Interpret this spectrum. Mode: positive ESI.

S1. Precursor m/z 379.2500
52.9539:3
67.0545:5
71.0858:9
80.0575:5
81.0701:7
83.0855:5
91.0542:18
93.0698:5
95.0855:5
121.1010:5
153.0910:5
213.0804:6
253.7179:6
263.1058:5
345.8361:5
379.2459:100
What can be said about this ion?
Fragments with one fitting formula: 153.0910 C9H13O2+, 121.1010 C9H13+, 95.0855 C7H11+, 93.0698 C7H9+, 91.0542 C7H7+, 83.0855 C6H11+, 81.0701 C6H9+, 71.0858 C5H11+, 67.0545 C5H7+. No confident formula. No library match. RT = 348 s

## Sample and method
Source given for the study: C57BL/6N
Acquired on: Q Exactive
Extract: methanol-water (1:1)
Material: rodent bedding
Method: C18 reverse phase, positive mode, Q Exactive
Latitude and longitude as deposited: 42.06 N, 87.67 W
Time: surgery
Title: ONR Primary - Stool
